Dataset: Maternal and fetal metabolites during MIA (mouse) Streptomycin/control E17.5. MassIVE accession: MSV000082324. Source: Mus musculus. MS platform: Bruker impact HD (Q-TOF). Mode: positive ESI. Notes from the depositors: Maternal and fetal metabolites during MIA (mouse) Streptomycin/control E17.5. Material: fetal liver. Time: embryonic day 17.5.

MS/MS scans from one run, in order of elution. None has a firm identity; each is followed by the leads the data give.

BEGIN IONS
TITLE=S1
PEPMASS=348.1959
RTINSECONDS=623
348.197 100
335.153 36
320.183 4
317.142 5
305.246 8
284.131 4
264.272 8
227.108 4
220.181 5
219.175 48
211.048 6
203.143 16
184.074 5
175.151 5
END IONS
Formula: undetermined. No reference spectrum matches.

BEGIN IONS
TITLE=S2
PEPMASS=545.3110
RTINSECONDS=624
527.304 27 C31H43O7+ (H2O lost)
489.250 23 C27H37O8+ (C4H8 lost)
471.235 27 C27H35O7+ (C4H10O lost)
434.182 20
433.188 37 C23H29O8+
413.322 21
413.290 21 C23H41O6+
324.188 31
323.186 87 C18H27O5+
267.125 100
164.115 31
163.112 65 C11H15O+
149.060 21 C9H9O2+
119.088 47
END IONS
Tentative composition C31H45O8+. (p = 0.80).
Possible structures for C31H44O8 [M+H]+ (probability): CC(C)(C)c1cc(CCC(=O)OCC(CO)(CO)COC(=O)CCc2ccc(O)c(C(C)(C)C)c2)ccc1O: 0.22; other: 0.78

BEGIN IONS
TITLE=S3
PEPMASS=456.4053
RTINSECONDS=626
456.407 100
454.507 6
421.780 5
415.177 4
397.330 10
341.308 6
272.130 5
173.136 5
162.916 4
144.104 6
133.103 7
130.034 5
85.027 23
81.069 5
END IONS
Tentative composition C27H54NO4+.

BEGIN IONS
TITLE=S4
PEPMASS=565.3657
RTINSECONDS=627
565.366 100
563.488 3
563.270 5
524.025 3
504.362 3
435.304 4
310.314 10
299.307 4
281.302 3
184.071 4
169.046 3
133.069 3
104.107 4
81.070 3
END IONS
Fragments with one fitting formula: 104.107 C5H14NO+, 81.070 C6H9+. Formula: undetermined. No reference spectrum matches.

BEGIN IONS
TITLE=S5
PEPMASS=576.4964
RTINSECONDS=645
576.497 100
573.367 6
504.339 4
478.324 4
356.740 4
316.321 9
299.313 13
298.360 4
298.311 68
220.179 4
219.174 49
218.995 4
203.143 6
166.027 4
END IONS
Candidate ion formulas, none certain: C36H66NO4+ 0.36. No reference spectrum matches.

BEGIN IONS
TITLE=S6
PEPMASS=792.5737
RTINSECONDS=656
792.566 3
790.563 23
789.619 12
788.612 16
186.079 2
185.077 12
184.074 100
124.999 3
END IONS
Formula: undetermined. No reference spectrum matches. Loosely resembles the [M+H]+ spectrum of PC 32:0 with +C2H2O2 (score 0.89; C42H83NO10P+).

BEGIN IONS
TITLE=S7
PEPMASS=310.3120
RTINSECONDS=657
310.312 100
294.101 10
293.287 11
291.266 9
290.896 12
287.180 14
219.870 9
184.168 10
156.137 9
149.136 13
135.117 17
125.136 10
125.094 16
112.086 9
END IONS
Tentative composition C20H40NO+.

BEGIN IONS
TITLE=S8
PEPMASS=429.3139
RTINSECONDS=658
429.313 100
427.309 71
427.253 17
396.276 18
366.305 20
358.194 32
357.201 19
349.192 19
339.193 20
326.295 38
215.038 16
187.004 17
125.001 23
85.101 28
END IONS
Fragments with one fitting formula: 85.101 C6H13+. Formula: undetermined. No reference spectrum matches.

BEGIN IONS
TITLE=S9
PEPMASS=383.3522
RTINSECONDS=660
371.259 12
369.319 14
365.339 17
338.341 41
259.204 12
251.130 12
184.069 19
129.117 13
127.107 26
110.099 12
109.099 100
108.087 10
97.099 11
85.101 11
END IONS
Composition C24H47O3+; not identified further. A better scan would help confirm this. Much of the strong signal is not assigned to this ion.

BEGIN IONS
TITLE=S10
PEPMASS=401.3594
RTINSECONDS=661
399.763 9
399.324 7
389.767 8
383.374 10
383.345 19
365.337 19
357.230 10
339.221 21
295.165 7
184.070 12
175.113 11
127.113 39 C8H15O+
116.072 13
109.100 100 C8H13+
END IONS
Tentative composition C24H49O4+. A better scan would help confirm this. (p = 0.82)

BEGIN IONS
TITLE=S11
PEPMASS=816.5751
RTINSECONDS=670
816.567 11 C44H83NO10P+ precursor
814.557 5
813.677 5
813.613 5
812.619 6
812.555 2
629.548 2
185.077 12
184.074 100 C5H15NO4P+
125.001 5 C2H6O4P+
END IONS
Tentatively the lipid PC 36:3;O2 (C44H82NO10P, [M+H]+). (p = 0.58)

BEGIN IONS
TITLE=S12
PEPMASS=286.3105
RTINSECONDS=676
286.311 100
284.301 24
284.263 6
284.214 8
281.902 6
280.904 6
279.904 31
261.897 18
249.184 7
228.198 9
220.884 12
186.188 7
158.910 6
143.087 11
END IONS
Tentative composition C18H40NO+. A better scan would help confirm this.

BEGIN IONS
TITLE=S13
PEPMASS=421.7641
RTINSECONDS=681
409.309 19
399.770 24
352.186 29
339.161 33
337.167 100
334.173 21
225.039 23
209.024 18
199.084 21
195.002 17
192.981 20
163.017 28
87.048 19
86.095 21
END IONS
Fragments with one fitting formula: 86.095 C5H12N+. Formula: undetermined. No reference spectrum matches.

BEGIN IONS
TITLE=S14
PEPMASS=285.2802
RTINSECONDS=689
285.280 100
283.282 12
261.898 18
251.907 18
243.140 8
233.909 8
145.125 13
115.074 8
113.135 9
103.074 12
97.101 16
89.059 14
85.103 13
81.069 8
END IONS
Tentative composition C18H37O2+. A better scan would help confirm this.

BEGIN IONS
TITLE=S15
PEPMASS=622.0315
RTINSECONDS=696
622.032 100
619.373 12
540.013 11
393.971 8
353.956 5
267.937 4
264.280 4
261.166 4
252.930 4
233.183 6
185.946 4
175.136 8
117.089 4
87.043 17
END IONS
Fragments with one fitting formula: 87.043 C4H7O2+. Formula: undetermined. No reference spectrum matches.

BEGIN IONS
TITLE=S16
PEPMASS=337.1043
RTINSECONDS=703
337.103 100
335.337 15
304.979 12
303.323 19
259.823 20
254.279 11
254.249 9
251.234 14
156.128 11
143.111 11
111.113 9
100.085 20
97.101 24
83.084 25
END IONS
Fragments with one fitting formula: 97.101 C7H13+, 83.084 C6H11+. Formula: undetermined. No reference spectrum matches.

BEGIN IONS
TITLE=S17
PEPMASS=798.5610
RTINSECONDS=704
798.564 15 C44H81NO9P+ precursor
796.622 7
796.546 13
786.603 4
783.559 3
782.589 4
781.555 9
780.555 13 C44H79NO8P+ (H2O lost)
737.462 4
613.485 6 C39H65O5+
185.077 7
184.073 100 C5H15NO4P+
146.985 3
125.000 3
END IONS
Likely the lipid PC 36:4;O (C44H80NO9P, [M+H]+). (p = 0.77)

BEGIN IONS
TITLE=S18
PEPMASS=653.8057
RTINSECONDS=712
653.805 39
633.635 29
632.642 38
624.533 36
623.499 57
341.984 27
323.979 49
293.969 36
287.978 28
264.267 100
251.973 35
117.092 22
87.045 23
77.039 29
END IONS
Fragments with one fitting formula: 87.045 C4H7O2+, 77.039 C6H5+. Formula: undetermined. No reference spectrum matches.

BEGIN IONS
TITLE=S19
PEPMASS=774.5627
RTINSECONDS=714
774.563 7 C42H81NO9P+ precursor
772.620 6
772.550 27
757.567 3
756.553 7 C42H79NO8P+ (H2O lost)
185.077 6
184.074 100
125.000 4
END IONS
Ion C42H81NO9P+, likely [M+H]+ of C42H80NO9P; structure open. (p = 0.96)

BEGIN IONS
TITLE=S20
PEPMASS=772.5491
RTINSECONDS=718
772.548 17 C42H79NO9P+ precursor
769.589 2
756.553 4
185.077 6
184.074 100 C5H15NO4P+
124.999 5 C2H6O4P+
END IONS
Likely the lipid PC 34:3;O (C42H78NO9P, [M+H]+). (p = 0.85)

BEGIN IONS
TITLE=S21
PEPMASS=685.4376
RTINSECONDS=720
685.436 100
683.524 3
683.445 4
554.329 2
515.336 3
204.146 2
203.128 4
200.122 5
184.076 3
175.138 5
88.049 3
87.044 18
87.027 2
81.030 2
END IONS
Tentative composition C42H63NaO4P+. This ion alone may not settle the call.

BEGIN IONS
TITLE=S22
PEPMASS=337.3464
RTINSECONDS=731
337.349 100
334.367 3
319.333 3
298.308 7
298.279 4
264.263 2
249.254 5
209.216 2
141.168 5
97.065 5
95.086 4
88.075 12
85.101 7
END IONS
Fragments with one fitting formula: 95.086 C7H11+, 88.075 C4H10NO+, 85.101 C6H13+. Formula: undetermined. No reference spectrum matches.

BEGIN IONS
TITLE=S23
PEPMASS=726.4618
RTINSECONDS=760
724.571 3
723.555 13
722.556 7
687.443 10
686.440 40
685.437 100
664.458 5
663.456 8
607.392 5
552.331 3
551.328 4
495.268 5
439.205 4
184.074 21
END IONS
Candidate ion formulas, none certain: C35H68NO14+ 0.15. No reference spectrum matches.

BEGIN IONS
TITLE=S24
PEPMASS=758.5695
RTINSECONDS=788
758.568 30 C42H81NO8P+ precursor
756.554 2
755.541 6
754.534 2
623.505 12
185.077 6
184.074 100 C5H15NO4P+
146.982 2
125.000 4
END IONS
Tentatively the lipid PC 34:2 (C42H80NO8P, [M+H]+). (p = 0.53)

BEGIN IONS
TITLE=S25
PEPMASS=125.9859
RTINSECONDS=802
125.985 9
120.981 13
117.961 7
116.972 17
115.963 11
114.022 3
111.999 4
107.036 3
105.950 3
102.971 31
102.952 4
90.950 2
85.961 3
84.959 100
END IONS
Likely inorganic or metal-containing ion. (p = 0.80)

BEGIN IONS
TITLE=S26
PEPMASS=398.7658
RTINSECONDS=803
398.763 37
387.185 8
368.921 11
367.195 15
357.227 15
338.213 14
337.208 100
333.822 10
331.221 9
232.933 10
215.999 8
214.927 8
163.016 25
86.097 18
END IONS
Fragments with one fitting formula: 86.097 C5H12N+. Formula: undetermined. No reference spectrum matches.

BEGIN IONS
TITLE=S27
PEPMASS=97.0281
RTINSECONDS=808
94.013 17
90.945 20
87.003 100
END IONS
Tentative composition C5H5O2+. A better scan would help confirm this.

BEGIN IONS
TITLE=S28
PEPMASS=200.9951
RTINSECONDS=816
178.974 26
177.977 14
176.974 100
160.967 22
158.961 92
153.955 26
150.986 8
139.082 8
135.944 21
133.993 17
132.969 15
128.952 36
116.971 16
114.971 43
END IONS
Likely inorganic or metal-containing ion. (p = 0.80)

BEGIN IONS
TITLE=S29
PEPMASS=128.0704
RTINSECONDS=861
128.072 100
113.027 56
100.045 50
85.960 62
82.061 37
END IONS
Tentative composition C6H10NO2+.

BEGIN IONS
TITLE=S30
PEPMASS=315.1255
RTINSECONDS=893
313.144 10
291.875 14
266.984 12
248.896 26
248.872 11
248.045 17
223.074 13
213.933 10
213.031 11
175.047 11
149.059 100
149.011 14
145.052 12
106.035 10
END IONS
Tentative composition C18H19O5+. A better scan would help confirm this.

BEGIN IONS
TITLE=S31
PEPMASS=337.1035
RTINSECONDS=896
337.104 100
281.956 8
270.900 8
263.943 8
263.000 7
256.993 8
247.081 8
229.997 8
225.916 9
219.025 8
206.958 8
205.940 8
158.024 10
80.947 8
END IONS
Tentative composition C18H18NaO5+. This ion alone may not settle the call.
